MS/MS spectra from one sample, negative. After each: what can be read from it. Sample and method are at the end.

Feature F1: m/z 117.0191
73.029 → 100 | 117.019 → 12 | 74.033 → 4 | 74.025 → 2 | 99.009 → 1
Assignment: Mass differences fit CO2 to 73.029. Likely Succinic acid, O=C(O)CCC(=O)O (C4H6O4, [M-H]-). Confidence 0.73. Observed at 1.7 min. CE 35.
Structure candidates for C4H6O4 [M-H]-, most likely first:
- 0.73 Succinic acid, O=C(O)CCC(=O)O
- 0.27 something else

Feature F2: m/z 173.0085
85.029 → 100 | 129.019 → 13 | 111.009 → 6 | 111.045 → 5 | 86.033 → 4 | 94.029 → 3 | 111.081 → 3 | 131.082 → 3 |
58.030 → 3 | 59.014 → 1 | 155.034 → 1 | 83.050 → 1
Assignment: Mass differences fit CO2 to 129.019. Likely Aconitic acid, O=C(O)C=C(CC(=O)O)C(=O)O (C6H6O6, [M-H]-). Class: Carboxylic acids and derivatives. Confidence 0.86. Observed at 1.7 min. CE 35.
Structure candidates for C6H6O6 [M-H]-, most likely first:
- 0.86 Aconitic acid, O=C(O)C=C(CC(=O)O)C(=O)O
- 0.14 something else

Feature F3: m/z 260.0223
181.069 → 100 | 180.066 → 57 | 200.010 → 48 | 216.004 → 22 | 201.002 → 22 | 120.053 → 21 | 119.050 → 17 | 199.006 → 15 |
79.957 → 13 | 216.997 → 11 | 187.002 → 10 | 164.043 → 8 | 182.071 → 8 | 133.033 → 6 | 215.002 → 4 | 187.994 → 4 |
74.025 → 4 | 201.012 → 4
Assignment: Mass differences fit SO3 to 180.066. Composition C9H10NO6S-; not identified further. Some main peaks are unassigned, so the spectrum may be mixed. Observed at 1.7 min. CE 35.

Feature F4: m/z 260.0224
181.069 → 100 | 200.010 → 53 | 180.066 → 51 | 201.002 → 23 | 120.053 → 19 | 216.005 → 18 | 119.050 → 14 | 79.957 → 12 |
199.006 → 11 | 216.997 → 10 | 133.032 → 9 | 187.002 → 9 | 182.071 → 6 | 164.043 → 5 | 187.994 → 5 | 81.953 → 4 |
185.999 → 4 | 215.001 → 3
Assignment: Mass differences fit SO3 to 180.066. Composition C9H10NO6S-; not identified further. Some main peaks are unassigned, so the spectrum may be mixed. Observed at 1.8 min. CE 35.

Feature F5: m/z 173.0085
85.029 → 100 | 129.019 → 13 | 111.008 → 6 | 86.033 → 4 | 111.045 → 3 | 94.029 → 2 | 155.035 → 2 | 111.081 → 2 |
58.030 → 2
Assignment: Mass differences fit CO2 to 129.019. Likely Aconitic acid, O=C(O)C=C(CC(=O)O)C(=O)O (C6H6O6, [M-H]-). Class: Carboxylic acids and derivatives. Confidence 0.87. Observed at 1.7 min. CE 35.
Structure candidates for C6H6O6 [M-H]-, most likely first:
- 0.87 Aconitic acid, O=C(O)C=C(CC(=O)O)C(=O)O
- 0.13 something else

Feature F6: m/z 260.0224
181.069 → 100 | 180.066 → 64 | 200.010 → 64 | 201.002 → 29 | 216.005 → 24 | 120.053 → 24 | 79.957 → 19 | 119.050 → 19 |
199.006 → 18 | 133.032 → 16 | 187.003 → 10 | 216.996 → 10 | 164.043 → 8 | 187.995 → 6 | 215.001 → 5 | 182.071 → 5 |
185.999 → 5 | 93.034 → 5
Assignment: Mass differences fit SO3 to 180.066. Composition C9H10NO6S-; not identified further. Some main peaks are unassigned, so the spectrum may be mixed. Observed at 1.8 min. CE 35.

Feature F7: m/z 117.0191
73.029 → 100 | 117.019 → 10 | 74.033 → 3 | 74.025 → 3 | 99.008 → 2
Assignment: Mass differences fit CO2 to 73.029. Likely Succinic acid, O=C(O)CCC(=O)O (C4H6O4, [M-H]-). Confidence 0.73. Observed at 1.7 min. CE 35.
Structure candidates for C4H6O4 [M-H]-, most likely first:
- 0.73 Succinic acid, O=C(O)CCC(=O)O
- 0.27 something else

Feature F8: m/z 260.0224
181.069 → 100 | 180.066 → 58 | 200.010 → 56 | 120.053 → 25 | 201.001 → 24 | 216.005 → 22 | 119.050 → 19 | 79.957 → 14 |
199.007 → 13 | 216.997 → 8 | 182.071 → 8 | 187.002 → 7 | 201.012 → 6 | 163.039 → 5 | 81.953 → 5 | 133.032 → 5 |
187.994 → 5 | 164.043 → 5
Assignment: Mass differences fit SO3 to 180.066. Composition C9H10NO6S-; not identified further. Some main peaks are unassigned, so the spectrum may be mixed. Observed at 1.7 min. CE 35.

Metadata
Mass spectrometer: Thermo Orbitrap Exploris 480
Study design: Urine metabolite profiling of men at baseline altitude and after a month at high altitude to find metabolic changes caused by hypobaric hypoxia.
Run details: run type: pooled QC; chromatography: Reversed phase; ACQUITY UPLC HSS C18 (100 x 2.1mm,1.8um); sample source: Solvent Mixture; material: Urine
Study: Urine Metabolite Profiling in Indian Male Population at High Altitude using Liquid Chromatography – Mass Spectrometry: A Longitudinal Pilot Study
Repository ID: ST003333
